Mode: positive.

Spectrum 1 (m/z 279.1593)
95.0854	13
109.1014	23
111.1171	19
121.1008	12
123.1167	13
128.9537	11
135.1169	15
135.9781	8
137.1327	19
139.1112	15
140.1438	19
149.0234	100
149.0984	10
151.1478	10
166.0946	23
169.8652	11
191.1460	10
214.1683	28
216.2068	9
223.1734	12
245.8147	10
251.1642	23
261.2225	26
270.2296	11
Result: Ion C16H23O4+, likely [M+H]+ of C16H22O4; structure open. Class: Benzene and substituted derivatives. RT = 1275 s.
Annotated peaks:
  95.0854: C7H11+
  109.1014: C8H13+
  111.1171: C8H15+
  121.1008: C9H13+
  123.1167: C9H15+
  135.1169: C10H15+
  137.1327: C10H17+
  139.1112: C9H15O+
  149.0234: C8H5O3+
  151.1478: C11H19+
  251.1642: C15H23O3+
Candidates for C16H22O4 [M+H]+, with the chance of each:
  0.13 Dibutyl phthalate, CCCCOC(=O)c1ccccc1C(=O)OCCCC
  0.03 Octyl hydrogen phthalate, CCCCCCCCOC(=O)c1ccccc1C(=O)O
  0.03 Diisobutyl phthalate, CC(C)COC(=O)c1ccccc1C(=O)OCC(C)C
  0.81 something else

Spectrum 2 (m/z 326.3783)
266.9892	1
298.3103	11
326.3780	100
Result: Tentative composition C22H48N+. This scan alone may not settle the call. RT = 1277 s

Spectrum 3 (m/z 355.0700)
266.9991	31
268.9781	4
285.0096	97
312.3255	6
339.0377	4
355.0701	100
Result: Likely siloxane background ion. RT = 1285 s

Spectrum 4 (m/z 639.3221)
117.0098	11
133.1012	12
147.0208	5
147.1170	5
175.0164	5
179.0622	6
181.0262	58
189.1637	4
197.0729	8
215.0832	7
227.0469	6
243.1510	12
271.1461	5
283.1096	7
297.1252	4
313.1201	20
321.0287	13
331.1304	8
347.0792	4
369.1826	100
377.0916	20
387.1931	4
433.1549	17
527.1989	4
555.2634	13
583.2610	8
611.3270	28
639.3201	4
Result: Losses from the precursor: CO to 611.3270. Small ions: 133.1012 C10H13+. No confident formula. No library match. RT = 1315 s

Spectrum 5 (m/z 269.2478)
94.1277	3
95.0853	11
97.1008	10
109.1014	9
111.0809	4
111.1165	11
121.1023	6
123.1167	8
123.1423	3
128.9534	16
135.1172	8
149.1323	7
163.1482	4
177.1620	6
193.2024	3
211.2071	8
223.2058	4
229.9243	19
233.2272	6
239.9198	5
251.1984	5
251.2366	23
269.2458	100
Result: Losses from the precursor: H2O to 251.2366, 2 H2O to 233.2272, C2H6O to 223.2058. Small ions: 123.1167 C9H15+, 111.1165 C8H15+, 111.0809 C7H11O+, 109.1014 C8H13+, 97.1008 C7H13+, 95.0853 C7H11+. No confident formula. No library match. RT = 1322 s

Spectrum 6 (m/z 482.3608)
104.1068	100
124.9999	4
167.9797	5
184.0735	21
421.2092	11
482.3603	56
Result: Likely the lipid LPC O-16:0 (C24H52NO6P, [M+H]+). RT = 1327 s.
Annotated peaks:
  104.1068: C5H14NO+
  184.0735: C5H15NO4P+
  482.3603: C24H53NO6P+ (precursor)

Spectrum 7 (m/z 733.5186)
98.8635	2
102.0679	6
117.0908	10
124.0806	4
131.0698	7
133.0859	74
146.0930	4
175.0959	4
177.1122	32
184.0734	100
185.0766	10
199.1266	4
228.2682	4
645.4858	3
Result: Small ions: 133.0859 C6H13O3+, 117.0908 C6H13O2+. Commonly read as 133.0859 (polyethylene glycol unit), though other structures fit. No confident formula. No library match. RT = 1330 s

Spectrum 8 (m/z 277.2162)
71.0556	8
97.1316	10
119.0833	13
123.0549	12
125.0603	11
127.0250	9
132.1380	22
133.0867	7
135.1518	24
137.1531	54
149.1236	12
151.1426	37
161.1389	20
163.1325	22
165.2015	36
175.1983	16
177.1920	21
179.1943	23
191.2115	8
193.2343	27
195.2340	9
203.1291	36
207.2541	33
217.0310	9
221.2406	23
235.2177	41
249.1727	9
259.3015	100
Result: Composition C18H29O2+; not identified further. This scan alone may not settle the call. Much of the strong signal is not assigned to this ion. RT = 1359 s

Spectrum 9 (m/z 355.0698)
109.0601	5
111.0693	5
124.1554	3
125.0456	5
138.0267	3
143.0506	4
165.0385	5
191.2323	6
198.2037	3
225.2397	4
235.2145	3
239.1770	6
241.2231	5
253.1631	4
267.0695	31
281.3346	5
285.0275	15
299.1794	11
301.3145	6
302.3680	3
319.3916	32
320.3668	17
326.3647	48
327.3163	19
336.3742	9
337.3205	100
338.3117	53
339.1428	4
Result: Likely siloxane background ion. This scan alone may not settle the call. RT = 1400 s

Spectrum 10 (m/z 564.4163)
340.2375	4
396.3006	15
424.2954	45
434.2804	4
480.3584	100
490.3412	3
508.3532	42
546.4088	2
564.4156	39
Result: Tentative composition C35H54N3O3+. RT = 1401 s.
Annotated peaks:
  396.3006: C25H38N3O+
  424.2954: C26H38N3O2+
  480.3584: C30H46N3O2+
  508.3532: C31H46N3O3+
  564.4156: C35H54N3O3+ (precursor)

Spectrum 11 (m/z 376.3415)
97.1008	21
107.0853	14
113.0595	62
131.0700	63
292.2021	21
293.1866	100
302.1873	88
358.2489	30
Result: Small ions: 113.0595 C6H9O2+, 107.0853 C8H11+, 97.1008 C7H13+. No confident formula. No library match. RT = 1412 s

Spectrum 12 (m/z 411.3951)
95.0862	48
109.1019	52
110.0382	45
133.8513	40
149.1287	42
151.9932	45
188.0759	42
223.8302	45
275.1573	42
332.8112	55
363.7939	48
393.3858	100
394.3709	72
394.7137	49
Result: Tentative composition C25H51N2O2+. RT = 1416 s

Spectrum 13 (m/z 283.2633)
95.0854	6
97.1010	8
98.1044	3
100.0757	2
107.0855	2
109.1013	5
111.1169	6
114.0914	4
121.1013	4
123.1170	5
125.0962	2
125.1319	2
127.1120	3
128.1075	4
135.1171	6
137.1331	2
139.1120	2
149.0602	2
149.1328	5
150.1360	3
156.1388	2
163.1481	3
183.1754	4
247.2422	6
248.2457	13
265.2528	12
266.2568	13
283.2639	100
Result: Ion C18H35O2+, likely [M+H]+ of C18H34O2; structure open. RT = 1423 s.
Annotated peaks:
  95.0854: C7H11+
  97.1010: C7H13+
  107.0855: C8H11+
  109.1013: C8H13+
  111.1169: C8H15+
  121.1013: C9H13+
  123.1170: C9H15+
  125.0962: C8H13O+
  125.1319: C9H17+
  127.1120: C8H15O+
  135.1171: C10H15+
  137.1331: C10H17+
  139.1120: C9H15O+
  149.1328: C11H17+
  247.2422: C18H31+
  265.2528: C18H33O+
  283.2639: C18H35O2+ (precursor)

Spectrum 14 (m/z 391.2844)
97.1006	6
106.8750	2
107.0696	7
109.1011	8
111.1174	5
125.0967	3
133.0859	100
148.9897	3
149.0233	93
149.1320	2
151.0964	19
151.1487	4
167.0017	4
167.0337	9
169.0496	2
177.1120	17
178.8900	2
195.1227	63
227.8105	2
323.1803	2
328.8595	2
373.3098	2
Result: Tentative composition C24H39O4+. RT = 1427 s.
Annotated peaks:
  97.1006: C7H13+
  107.0696: C4H11O3+
  109.1011: C8H13+
  111.1174: C8H15+
  149.0233: C8H5O3+
  151.0964: C6H15O4+
  167.0337: C8H7O4+

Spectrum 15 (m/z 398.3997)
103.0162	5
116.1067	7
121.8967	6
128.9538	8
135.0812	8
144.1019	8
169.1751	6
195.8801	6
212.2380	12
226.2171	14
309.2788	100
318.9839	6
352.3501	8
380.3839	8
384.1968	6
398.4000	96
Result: Tentative composition C25H52NO2+. This scan alone may not settle the call. RT = 1429 s

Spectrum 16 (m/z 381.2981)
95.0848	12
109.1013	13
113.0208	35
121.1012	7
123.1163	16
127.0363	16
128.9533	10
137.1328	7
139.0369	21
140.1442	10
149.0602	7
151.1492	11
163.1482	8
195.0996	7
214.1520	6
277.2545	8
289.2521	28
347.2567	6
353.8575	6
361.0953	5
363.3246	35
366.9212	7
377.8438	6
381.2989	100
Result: Small ions: 163.1482 C12H19+, 137.1328 C10H17+, 123.1163 C9H15+, 121.1012 C9H13+, 109.1013 C8H13+, 95.0848 C7H11+. No confident formula. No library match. RT = 1435 s

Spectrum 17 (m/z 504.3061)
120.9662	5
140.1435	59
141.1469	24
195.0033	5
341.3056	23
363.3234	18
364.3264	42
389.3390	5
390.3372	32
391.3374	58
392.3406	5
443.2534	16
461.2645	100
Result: Likely the lipid LPE 18:0 (C23H48NO7P, [M+Na]+). RT = 1456 s.
Annotated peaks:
  140.1435: C9H18N+
  195.0033: C3H9NaO6P+
  341.3056: C21H41O3+
  363.3234: C22H44NaO2+
  443.2534: C21H41NaO6P+
  461.2645: C21H43NaO7P+

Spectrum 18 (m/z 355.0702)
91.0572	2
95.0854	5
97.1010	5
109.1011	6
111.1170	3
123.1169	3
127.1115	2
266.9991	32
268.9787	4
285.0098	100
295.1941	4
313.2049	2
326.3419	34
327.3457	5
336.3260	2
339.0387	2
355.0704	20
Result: Likely siloxane background ion. RT = 1463 s

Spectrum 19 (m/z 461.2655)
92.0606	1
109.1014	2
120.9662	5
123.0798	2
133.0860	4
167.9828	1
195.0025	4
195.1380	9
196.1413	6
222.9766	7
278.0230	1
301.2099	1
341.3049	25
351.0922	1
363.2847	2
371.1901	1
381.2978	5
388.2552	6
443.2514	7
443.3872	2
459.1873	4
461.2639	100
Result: Tentative composition C21H43NaO7P+. RT = 1473 s

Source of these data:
Organism: Homo sapiens
Mass spectrometer: LTQ Orbitrap Velos
Method: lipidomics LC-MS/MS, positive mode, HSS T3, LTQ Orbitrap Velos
Treatment: icMERS-CoV infection
Material: primary lung fibroblasts
Time: 36 h
Project: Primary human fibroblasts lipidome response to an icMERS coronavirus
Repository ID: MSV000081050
